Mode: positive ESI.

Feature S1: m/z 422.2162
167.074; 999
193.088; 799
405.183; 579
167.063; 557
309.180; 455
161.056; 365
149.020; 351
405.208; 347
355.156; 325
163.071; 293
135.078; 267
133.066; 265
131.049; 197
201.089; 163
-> Ion formula probably C22H32NO7+. Retention time: 18.7 min.

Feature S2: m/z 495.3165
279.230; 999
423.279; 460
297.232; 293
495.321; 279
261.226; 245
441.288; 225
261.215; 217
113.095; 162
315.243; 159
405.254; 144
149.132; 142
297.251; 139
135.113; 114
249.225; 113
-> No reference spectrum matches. No confident formula. Precursor loses 3 H2O to 441.288. Retention time: 18.8 min.

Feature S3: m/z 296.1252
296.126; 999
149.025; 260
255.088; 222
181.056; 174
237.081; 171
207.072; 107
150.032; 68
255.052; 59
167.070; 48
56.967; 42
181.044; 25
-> Ion C16H19NNaO3+, likely [M+Na]+ of C16H19NO3; structure open. This ion alone may not settle the call. Estimated probability 0.90. Retention time: 18.5 min.
Assigned peaks: m/z 296.126 C16H19NNaO3+ precursor; m/z 255.088 C13H14NNaO3+•; m/z 167.070 C9H11O3+; m/z 150.032 C9H5NNa+; m/z 149.025 C8H5O3+

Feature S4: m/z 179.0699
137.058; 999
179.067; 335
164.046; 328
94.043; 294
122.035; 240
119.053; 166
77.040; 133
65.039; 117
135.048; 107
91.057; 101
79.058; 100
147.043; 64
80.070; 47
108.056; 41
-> Ion formula probably C10H11O3+. The call may need more than this one scan. Retention time: 18.5 min.

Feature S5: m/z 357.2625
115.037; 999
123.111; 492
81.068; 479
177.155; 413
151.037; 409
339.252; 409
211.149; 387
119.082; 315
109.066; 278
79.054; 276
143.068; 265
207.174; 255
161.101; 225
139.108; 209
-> Ion formula probably C20H37O5+. This ion alone may not settle the call. Much of the strong signal is not assigned to this ion. Retention time: 18.7 min.

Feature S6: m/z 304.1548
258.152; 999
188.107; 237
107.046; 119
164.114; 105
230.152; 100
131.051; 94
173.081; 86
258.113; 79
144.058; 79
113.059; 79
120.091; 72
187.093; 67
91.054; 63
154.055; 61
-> Ion C17H22NO4+, likely [M+H]+ of C17H21NO4; structure open. Retention time: 18.8 min.

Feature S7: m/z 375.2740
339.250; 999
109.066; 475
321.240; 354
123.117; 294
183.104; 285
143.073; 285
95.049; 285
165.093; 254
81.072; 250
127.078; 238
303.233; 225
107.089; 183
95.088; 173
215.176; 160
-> Ion formula probably C20H39O6+. Retention time: 18.7 min.

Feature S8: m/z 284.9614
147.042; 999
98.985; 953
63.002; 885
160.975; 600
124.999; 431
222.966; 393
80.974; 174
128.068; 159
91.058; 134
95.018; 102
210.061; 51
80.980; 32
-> Ion formula probably C6H13Cl3O4P+. The call may need more than this one scan. Retention time: 18.9 min.

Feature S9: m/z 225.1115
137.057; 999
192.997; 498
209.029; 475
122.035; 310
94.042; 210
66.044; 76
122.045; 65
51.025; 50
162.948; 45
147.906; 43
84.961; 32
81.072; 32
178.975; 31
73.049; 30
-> Ion formula probably C12H17O4+. This ion alone may not settle the call. Much of the strong signal is not assigned to this ion. Retention time: 18.6 min.

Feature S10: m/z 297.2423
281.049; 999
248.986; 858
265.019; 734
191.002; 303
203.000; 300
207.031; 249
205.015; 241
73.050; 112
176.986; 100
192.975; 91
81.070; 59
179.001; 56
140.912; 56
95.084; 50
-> Likely siloxane background ion. Estimated probability 0.95. Retention time: 18.7 min.

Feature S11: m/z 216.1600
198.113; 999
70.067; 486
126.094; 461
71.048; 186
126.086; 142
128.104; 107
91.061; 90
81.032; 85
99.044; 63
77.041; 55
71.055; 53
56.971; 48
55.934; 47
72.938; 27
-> Ion formula probably C11H22NO3+. Much of the strong signal is not assigned to this ion. Retention time: 18.8 min.

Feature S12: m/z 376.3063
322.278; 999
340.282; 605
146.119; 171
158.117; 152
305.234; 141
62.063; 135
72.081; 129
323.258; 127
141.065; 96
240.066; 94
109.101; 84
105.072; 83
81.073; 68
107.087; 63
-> Composition C20H42NO5+; not identified further. Retention time: 18.5 min.

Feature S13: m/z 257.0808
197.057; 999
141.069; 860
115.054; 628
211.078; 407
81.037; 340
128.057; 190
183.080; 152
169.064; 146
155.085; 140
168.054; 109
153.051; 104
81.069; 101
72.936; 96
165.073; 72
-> Ion formula probably C15H13O4+. This ion alone may not settle the call. Retention time: 18.5 min.

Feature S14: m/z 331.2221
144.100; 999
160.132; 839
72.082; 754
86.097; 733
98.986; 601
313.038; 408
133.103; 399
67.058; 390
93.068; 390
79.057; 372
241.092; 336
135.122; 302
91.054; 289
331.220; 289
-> Composition C16H31N2O5+; not identified further. A better scan would help confirm this. Much of the strong signal is not assigned to this ion. Retention time: 18.7 min.

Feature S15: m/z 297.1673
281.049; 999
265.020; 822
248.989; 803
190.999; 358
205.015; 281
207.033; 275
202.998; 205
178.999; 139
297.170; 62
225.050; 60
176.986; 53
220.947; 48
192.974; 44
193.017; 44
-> Likely siloxane background ion. Estimated probability 0.95. Retention time: 18.7 min.

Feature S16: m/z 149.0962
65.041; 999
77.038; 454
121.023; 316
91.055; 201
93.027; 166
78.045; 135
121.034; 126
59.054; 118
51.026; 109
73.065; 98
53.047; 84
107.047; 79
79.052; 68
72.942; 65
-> Ion C10H13O+, likely [M+H]+ of C10H12O; structure open. Much of the strong signal is not assigned to this ion. Retention time: 18.6 min.

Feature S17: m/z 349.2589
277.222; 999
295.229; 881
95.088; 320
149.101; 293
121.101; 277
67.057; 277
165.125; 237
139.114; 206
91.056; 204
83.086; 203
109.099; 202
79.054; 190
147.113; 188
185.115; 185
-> Ion formula probably C18H37O6+. Retention time: 18.6 min.

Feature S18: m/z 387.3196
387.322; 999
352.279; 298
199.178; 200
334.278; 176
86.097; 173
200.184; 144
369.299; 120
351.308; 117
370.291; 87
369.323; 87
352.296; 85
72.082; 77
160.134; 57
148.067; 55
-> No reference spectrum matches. No confident formula. Small ions: 86.097 C5H12N+. Possible markers: 86.097 (leucine or isoleucine immonium). Retention time: 18.8 min.

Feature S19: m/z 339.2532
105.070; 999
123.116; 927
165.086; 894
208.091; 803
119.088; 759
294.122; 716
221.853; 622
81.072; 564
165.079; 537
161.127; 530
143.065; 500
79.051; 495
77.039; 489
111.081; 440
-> Ion C20H35O4+, likely [M+H]+ of C20H34O4; structure open. Retention time: 18.7 min.

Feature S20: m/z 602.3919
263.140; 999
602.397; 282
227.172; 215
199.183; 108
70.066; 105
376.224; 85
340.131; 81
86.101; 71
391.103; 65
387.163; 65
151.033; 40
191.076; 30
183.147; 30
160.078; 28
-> Ion C32H52N5O6+, likely [M+H]+ of C32H51N5O6; structure open. A better scan would help confirm this. Estimated probability 0.75. Retention time: 18.6 min.
Assigned peaks: m/z 602.397 C32H52N5O6+ precursor; m/z 376.224 C20H30N3O4+; m/z 263.140 C14H19N2O3+; m/z 70.066 C4H8N+

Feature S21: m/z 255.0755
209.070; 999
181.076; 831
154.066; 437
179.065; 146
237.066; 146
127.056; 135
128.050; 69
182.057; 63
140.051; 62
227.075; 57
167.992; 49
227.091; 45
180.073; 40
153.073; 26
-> Ion C14H11N2O3+, likely [M+H]+ of C14H10N2O3; structure open. A better scan would help confirm this. Estimated probability 0.85. Retention time: 18.8 min.
Assigned peaks: m/z 237.066 C14H9N2O2+ (H2O lost); m/z 181.076 C12H9N2+ (C2H2O3 lost); m/z 154.066 C11H8N+; m/z 128.050 C9H6N+

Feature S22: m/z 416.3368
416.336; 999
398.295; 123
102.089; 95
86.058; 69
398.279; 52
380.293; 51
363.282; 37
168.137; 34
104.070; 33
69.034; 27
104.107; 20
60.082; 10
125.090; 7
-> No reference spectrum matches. No confident formula. Small ions: 104.107 C5H14NO+, 104.070 C4H10NO2+, 69.034 C4H5O+, 60.082 C3H10N+. Possible markers: 104.107 (choline). Retention time: 18.6 min.

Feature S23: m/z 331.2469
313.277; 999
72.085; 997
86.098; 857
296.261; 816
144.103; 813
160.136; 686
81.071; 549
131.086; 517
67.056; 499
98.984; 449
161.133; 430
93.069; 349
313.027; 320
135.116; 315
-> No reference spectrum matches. No confident formula. Small ions: 161.133 C12H17+, 131.086 C10H11+, 81.071 C6H9+. Retention time: 18.7 min.

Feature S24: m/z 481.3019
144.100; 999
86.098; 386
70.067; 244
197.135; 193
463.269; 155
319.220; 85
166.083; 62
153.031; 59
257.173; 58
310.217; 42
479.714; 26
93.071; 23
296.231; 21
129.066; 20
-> Ion formula probably C24H41N4O6+. Retention time: 18.8 min.

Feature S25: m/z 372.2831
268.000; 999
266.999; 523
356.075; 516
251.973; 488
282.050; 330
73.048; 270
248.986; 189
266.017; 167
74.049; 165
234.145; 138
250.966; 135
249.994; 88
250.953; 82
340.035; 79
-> Ion formula probably C19H38N3O4+. Much of the strong signal is not assigned to this ion. Retention time: 18.6 min.

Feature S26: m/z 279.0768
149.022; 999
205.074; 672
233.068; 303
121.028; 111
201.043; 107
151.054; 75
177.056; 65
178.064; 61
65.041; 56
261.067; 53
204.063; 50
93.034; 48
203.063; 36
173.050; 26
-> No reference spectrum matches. No confident formula. Retention time: 18.9 min.

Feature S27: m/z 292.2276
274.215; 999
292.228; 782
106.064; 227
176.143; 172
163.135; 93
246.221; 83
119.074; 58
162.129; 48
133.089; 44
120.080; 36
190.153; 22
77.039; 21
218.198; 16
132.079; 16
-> Ion C18H30NO2+, likely [M+H]+ of C18H29NO2; structure open. Retention time: 18.9 min.

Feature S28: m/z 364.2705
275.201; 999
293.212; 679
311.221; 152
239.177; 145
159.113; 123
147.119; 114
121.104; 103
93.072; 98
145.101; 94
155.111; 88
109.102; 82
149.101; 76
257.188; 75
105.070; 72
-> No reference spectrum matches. Candidate ion formulas, none certain: C18H38NO6+ 0.16. Small ions: 109.102 C8H13+, 105.070 C8H9+. Retention time: 18.9 min.

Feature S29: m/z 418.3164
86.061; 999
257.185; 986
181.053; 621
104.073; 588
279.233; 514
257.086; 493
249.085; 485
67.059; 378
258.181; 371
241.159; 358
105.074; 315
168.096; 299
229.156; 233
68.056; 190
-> Ion formula probably C22H44NO6+. This ion alone may not settle the call. Retention time: 18.9 min.

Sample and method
Source given for the study: vinegar
Mass spectrometer: Agilent 5977B,  TripleTOF5600
Material: commercial vinegar
Project: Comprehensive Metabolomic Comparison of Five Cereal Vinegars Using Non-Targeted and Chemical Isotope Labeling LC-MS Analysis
